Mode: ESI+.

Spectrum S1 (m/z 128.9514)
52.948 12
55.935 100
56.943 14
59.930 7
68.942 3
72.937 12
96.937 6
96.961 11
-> Reads as inorganic or metal-containing ion.

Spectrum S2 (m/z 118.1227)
42.034 3
44.050 29 C2H6N+ loss of C4H10O
45.034 18 C2H5O+ loss of C4H11N
46.988 3
58.065 62 C3H8N+ loss of C3H8O
59.073 100
67.936 2
71.930 11
72.081 13 C4H10N+ loss of C2H6O
72.936 13
73.938 6
74.097 11 C4H12N+ loss of C2H4O
89.938 2
98.963 2
100.112 22 C6H14N+ loss of H2O
103.060 3
118.121 12 C6H16NO+ (precursor)
-> [M+H]+ of C6H15NO, probably N,N-Diethylethanolamine, CCN(CC)CCO. Likely class: Organonitrogen compounds.
Candidates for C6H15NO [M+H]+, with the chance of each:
  N,N-Diethylethanolamine, CCN(CC)CCO 79%
  none of these 21%

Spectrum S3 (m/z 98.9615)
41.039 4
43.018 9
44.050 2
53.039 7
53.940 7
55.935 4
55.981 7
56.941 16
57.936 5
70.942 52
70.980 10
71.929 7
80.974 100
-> Reads as inorganic or metal-containing ion.

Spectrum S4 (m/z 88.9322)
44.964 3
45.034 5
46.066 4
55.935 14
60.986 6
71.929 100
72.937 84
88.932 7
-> Reads as inorganic or metal-containing ion.

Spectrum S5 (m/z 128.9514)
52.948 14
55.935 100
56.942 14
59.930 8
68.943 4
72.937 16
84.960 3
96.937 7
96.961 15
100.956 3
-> Reads as inorganic or metal-containing ion.

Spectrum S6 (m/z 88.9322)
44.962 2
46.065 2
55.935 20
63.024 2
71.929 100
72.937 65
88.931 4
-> Reads as inorganic or metal-containing ion.

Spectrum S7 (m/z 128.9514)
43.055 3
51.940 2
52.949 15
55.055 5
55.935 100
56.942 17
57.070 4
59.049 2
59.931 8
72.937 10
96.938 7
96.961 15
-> Reads as inorganic or metal-containing ion.

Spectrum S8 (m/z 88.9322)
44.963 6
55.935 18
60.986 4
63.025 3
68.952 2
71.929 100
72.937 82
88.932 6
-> Reads as inorganic or metal-containing ion.

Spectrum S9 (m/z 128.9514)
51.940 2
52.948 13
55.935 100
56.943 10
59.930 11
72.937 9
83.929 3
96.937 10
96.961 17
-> Reads as inorganic or metal-containing ion.

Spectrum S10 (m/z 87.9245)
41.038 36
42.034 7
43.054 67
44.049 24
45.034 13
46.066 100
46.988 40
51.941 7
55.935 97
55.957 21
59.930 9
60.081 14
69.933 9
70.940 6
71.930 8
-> No formula scored well. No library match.

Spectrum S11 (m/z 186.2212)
41.039 15 C3H5+
51.941 6
57.069 27 C4H9+
58.071 5
68.961 5
72.938 7
74.096 42 C4H12N+
86.094 3
93.056 4
94.071 7
96.935 3
106.952 3
108.965 6
111.989 4
124.073 5
124.962 3
125.898 4
128.144 7 C8H18N+ loss of C4H10
130.158 100 C8H20N+ loss of C4H8
131.085 6
138.980 6
142.870 8
144.094 7
155.081 6
186.220 92 C12H28N+ (precursor)
-> Best ion formula, uncertain: C12H28N+. The call may need more than this one scan.

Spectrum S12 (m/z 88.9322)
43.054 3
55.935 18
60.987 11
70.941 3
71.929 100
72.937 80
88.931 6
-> Reads as inorganic or metal-containing ion.

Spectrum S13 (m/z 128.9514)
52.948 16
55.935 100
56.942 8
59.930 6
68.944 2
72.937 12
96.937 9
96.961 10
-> Reads as inorganic or metal-containing ion.

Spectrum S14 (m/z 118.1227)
44.050 38 C2H6N+ loss of C4H10O
45.034 18
46.065 4
46.987 2
53.939 3
58.065 91 C3H8N+ loss of C3H8O
59.073 100
67.936 3
71.930 6
72.081 25 C4H10N+ loss of C2H6O
72.937 12
73.938 5
74.097 14 C4H12N+ loss of C2H4O
89.940 2
100.112 16 C6H14N+ loss of H2O
118.122 6 C6H16NO+ (precursor)
-> [M+H]+ of C6H15NO, probably N,N-Diethylethanolamine, CCN(CC)CCO. Likely class: Organonitrogen compounds.
Candidates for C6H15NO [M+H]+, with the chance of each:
  N,N-Diethylethanolamine, CCN(CC)CCO 80%
  none of these 20%

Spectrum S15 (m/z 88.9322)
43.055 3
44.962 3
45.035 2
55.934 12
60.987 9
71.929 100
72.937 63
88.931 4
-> Reads as inorganic or metal-containing ion.

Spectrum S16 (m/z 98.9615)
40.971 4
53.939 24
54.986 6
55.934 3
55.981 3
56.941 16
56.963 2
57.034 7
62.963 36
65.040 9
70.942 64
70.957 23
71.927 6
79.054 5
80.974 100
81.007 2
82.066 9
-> Reads as inorganic or metal-containing ion.

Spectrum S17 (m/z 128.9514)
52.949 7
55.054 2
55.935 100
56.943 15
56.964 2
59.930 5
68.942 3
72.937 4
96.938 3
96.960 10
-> Reads as inorganic or metal-containing ion.

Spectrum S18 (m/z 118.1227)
44.050 29 C2H6N+ loss of C4H10O
45.034 14 C2H5O+ loss of C4H11N
46.065 2
55.934 3
58.066 84 C3H8N+ loss of C3H8O
59.073 100
67.935 2
71.929 7
72.081 20 C4H10N+ loss of C2H6O
72.937 14
74.097 6 C4H12N+ loss of C2H4O
76.932 2
85.937 3
100.112 12 C6H14N+ loss of H2O
118.122 12 C6H16NO+ (precursor)
-> [M+H]+ of C6H15NO, probably N,N-Diethylethanolamine, CCN(CC)CCO. Likely class: Organonitrogen compounds.
Candidates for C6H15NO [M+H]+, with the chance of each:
  N,N-Diethylethanolamine, CCN(CC)CCO 79%
  none of these 21%

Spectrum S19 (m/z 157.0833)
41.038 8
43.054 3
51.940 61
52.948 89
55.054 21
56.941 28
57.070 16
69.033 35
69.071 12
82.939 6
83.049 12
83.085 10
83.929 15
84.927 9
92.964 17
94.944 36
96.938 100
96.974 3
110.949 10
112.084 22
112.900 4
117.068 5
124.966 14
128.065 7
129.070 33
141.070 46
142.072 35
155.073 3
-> Fragments with one fitting formula: 57.070 C4H9+. No formula scored well. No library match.

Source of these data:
Organism: Homo sapiens
MS platform: 6545 Q-TOF LC/MS
Dataset: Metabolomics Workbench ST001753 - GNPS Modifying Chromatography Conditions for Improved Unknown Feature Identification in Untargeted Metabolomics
